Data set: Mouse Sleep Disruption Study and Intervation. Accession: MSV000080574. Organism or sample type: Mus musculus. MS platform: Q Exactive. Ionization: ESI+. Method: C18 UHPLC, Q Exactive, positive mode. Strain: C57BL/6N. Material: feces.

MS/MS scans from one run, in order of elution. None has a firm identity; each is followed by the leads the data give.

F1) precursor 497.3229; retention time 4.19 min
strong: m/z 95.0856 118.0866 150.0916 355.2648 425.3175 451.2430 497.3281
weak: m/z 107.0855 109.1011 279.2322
By mass alone: 150.0916 C9H12NO+, 118.0866 C5H12NO2+, 109.1011 C8H13+, 107.0855 C8H11+, 95.0856 C7H11+.

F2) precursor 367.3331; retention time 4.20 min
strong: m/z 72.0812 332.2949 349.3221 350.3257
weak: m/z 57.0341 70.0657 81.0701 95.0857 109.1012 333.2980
A weak lead: FA 18:2;O amide of putrescine, C22H42N2O2, [M+H]+. (p = 0.80).
Peaks: 57.0341 C3H5O+; 70.0657 C4H8N+; 72.0812 C4H10N+; 81.0701 C6H9+; 95.0857 C7H11+; 109.1012 C8H13+; 332.2949 C22H38NO+ (H2O + NH3 lost); 349.3221 C22H41N2O+ (H2O lost)

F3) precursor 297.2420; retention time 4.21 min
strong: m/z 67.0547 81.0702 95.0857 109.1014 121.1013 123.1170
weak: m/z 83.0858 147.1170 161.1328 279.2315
A weak lead: FA 18:1;O2, C18H34O4, [M+H-H2O]+. (p = 0.55).
Peaks: 67.0547 C5H7+; 81.0702 C6H9+; 83.0858 C6H11+; 95.0857 C7H11+; 109.1014 C8H13+; 121.1013 C9H13+; 123.1170 C9H15+; 147.1170 C11H15+; 161.1328 C12H17+; 279.2315 C18H31O2+ (H2O lost)

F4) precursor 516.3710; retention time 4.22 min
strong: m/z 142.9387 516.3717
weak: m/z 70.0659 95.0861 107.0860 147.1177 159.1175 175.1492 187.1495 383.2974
By mass alone: 159.1175 C12H15+, 147.1177 C11H15+, 107.0860 C8H11+, 95.0861 C7H11+, 70.0659 C4H8N+.

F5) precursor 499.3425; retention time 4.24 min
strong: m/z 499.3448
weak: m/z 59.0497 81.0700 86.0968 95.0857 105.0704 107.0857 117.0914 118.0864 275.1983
By mass alone: 118.0864 C5H12NO2+, 117.0914 C6H13O2+, 107.0857 C8H11+, 105.0704 C8H9+, 95.0857 C7H11+, 86.0968 C5H12N+, 81.0700 C6H9+, 59.0497 C3H7O+.

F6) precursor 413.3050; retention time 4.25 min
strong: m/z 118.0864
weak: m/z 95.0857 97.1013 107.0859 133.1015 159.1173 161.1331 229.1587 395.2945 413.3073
The ion is C27H41O3+. Much of the strong signal is not assigned to this ion.

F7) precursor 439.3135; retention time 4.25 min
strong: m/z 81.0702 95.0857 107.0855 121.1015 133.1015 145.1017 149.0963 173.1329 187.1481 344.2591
By mass alone: 173.1329 C13H17+, 149.0963 C10H13O+, 145.1017 C11H13+, 133.1015 C10H13+, 121.1015 C9H13+, 107.0855 C8H11+, 95.0857 C7H11+, 81.0702 C6H9+.

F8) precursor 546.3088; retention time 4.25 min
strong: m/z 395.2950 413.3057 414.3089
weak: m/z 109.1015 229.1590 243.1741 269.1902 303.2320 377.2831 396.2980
Best ion formula, uncertain: C27H48NO8S+.

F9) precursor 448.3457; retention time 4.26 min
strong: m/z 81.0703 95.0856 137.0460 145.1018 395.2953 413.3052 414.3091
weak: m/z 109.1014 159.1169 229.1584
By mass alone: 159.1169 C12H15+, 145.1018 C11H13+, 137.0460 C5H5N4O+, 109.1014 C8H13+, 95.0856 C7H11+, 81.0703 C6H9+.

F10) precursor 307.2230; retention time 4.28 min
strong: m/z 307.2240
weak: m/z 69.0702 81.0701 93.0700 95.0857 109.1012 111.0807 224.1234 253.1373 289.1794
By mass alone: 111.0807 C7H11O+, 109.1012 C8H13+, 95.0857 C7H11+, 93.0700 C7H9+, 81.0701 C6H9+, 69.0702 C5H9+.

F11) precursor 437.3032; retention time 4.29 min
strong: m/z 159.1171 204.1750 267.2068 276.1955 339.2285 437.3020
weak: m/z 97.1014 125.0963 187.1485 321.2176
Best ion formula, uncertain: C24H41N2O5+. (p = 0.64).
Peaks: 97.1014 C7H13+; 125.0963 C8H13O+; 159.1171 C12H15+; 187.1485 C14H19+; 204.1750 C14H22N+; 267.2068 C15H27N2O2+; 276.1955 C17H26NO2+; 321.2176 C18H29N2O3+; 339.2285 C18H31N2O4+ (C6H10O lost); 437.3020 precursor

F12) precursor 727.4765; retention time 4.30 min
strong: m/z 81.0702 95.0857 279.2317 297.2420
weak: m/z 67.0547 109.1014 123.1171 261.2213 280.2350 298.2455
By mass alone: 123.1171 C9H15+, 109.1014 C8H13+, 95.0857 C7H11+, 81.0702 C6H9+, 67.0547 C5H7+.

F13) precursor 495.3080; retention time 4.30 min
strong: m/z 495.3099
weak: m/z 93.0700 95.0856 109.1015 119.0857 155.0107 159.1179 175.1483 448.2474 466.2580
Best ion formula, uncertain: C29H44NaO5+. This scan alone may not settle the call. (p = 0.72).
Peaks: 93.0700 C7H9+; 95.0856 C7H11+; 109.1015 C8H13+; 119.0857 C9H11+; 159.1179 C12H15+; 175.1483 C13H19+; 495.3099 precursor

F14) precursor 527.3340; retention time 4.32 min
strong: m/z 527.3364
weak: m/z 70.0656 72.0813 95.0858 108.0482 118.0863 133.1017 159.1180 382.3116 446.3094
By mass alone: 133.1017 C10H13+, 118.0863 C5H12NO2+, 95.0858 C7H11+, 72.0813 C4H10N+, 70.0656 C4H8N+.

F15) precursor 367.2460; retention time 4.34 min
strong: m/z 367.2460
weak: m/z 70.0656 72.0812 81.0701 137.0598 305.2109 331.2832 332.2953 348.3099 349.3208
By mass alone: 81.0701 C6H9+, 72.0812 C4H10N+, 70.0656 C4H8N+.
